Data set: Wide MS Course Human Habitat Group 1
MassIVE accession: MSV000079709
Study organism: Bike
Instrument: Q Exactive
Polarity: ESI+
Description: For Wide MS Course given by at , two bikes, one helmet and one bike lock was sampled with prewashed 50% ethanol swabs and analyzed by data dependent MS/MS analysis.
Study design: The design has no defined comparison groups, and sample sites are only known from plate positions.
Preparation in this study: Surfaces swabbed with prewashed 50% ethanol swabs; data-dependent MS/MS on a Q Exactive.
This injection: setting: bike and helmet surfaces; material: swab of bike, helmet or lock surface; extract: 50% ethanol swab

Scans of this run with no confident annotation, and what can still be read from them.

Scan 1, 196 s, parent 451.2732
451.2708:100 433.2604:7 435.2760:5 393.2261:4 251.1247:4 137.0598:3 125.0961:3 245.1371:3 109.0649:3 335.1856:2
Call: Small ions: 109.0649 C7H9O+.

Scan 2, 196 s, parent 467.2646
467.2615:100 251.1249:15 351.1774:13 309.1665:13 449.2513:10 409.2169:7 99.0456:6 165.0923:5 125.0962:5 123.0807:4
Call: Unassigned.

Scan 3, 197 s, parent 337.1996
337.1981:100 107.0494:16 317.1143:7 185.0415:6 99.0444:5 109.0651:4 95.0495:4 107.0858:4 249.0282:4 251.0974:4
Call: Small ions: 109.0651 C7H9O+, 107.0858 C8H11+, 107.0494 C7H7O+, 99.0444 C5H7O2+, 95.0495 C6H7O+.

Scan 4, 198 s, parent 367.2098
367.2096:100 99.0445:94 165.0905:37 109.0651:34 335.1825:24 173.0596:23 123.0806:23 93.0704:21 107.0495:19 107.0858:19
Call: Small ions: 109.0651 C7H9O+, 107.0858 C8H11+, 107.0495 C7H7O+, 99.0445 C5H7O2+, 93.0704 C7H9+.

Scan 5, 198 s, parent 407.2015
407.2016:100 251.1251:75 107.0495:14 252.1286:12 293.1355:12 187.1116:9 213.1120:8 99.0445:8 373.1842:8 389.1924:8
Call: Losses from the precursor: H2O to 389.1924. Small ions: 107.0495 C7H7O+, 99.0445 C5H7O2+.

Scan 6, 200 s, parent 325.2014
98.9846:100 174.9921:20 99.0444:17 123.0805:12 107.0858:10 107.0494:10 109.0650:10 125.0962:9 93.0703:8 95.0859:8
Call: Tentative composition C18H29O5+. Some main peaks are unassigned, so the spectrum may be mixed.

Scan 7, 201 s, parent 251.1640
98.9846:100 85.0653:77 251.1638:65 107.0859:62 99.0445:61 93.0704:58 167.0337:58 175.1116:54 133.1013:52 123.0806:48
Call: C15H23O3+; most likely C15H22O3 as [M+H]+. No structure assigned.
Assigned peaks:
m/z 251.1638 C15H23O3+ precursor
m/z 175.1116 C12H15O+
m/z 133.1013 C10H13+
m/z 107.0859 C8H11+
m/z 99.0445 C5H7O2+
m/z 93.0704 C7H9+
m/z 85.0653 C5H9O+
Structure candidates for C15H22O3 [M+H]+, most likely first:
2-cis,4-trans-xanthoxin, CC(C=CC12OC1(C)CC(O)CC2(C)C)=CC=O 0.26
CC(C=CC12OC(CC1(C)C)CC2(C)O)=CC=O 0.08
pentadeca-3,12-diene-2,8,14-trione, CC(=O)C=CCCCC(=O)CCCC=CC(C)=O 0.04
none of these 0.62

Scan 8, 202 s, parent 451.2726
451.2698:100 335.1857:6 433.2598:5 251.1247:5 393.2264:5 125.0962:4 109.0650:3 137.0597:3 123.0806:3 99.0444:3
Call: Small ions: 109.0650 C7H9O+, 99.0444 C5H7O2+.
